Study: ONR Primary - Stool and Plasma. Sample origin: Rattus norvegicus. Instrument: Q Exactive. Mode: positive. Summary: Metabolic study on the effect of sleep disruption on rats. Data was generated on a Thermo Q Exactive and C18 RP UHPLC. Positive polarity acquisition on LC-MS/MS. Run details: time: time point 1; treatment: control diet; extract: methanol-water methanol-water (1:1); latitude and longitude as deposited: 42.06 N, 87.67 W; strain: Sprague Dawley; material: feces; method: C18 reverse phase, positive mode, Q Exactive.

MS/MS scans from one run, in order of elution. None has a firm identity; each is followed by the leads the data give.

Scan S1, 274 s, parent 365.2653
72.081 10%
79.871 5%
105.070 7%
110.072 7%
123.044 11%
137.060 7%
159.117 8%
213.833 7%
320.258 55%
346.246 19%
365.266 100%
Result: Small ions: 159.117 C12H15+, 105.070 C8H9+, 72.081 C4H10N+. No confident formula. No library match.

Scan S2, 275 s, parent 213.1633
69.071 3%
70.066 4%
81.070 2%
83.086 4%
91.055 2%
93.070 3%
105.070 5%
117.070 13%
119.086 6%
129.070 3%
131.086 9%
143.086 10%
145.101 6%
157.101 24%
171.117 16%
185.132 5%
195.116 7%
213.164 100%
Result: Losses from the precursor: C2H4 to 185.132, C3H6 to 171.117, C4H8 to 157.101, C5H8 to 145.101. Small ions: 171.117 C13H15+, 157.101 C12H13+, 145.101 C11H13+, 143.086 C11H11+, 131.086 C10H11+, 129.070 C10H9+, 119.086 C9H11+, 117.070 C9H9+, 105.070 C8H9+, 93.070 C7H9+, 91.055 C7H7+, 83.086 C6H11+, 81.070 C6H9+, 69.071 C5H9+. No confident formula. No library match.

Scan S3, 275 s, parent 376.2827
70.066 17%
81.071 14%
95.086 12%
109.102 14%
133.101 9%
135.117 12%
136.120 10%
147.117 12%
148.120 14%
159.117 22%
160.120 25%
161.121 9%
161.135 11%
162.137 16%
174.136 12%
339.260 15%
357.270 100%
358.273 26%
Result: Ion formula probably C23H38NO3+. Much of the strong signal is not assigned to this ion.

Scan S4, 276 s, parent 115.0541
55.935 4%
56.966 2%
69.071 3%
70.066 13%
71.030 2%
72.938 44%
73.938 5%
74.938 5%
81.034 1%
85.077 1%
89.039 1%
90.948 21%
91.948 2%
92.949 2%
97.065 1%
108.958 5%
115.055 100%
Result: No confident formula. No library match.

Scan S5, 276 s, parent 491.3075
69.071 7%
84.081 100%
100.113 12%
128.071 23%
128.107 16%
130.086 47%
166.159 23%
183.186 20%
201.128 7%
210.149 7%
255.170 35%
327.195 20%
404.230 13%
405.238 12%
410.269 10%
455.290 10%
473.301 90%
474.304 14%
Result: Small ions: 166.159 C11H20N+, 130.086 C6H12NO2+, 128.107 C7H14NO+, 128.071 C6H10NO2+, 100.113 C6H14N+, 84.081 C5H10N+, 69.071 C5H9+. Often a marker: 84.081 (lysine or pipecolate immonium); isomers are possible. No confident formula. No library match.

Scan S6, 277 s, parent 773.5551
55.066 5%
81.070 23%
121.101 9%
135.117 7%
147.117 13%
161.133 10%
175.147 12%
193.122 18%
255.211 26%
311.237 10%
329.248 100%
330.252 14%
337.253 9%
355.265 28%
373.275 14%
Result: Small ions: 161.133 C12H17+, 147.117 C11H15+, 135.117 C10H15+, 121.101 C9H13+, 81.070 C6H9+. No confident formula. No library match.

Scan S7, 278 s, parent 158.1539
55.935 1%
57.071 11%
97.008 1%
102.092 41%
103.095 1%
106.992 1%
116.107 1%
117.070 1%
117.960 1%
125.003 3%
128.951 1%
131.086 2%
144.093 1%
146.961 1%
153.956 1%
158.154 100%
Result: Likely formula C9H19NO ([M+H]+, ion C9H20NO+). A better scan would help confirm this. (p = 0.92).
Peak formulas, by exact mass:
- 57.071 C4H9+
- 102.092 C5H12NO+ (C4H8 lost)
- 158.154 C9H20NO+ precursor

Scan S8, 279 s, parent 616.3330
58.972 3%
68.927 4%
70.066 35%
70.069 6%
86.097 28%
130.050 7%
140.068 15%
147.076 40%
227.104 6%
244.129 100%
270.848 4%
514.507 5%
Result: Small ions: 147.076 C5H11N2O3+, 130.050 C5H8NO3+, 86.097 C5H12N+, 70.066 C4H8N+. Often a marker: 86.097 (leucine or isoleucine immonium), 70.066 (proline immonium); isomers are possible. No confident formula. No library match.
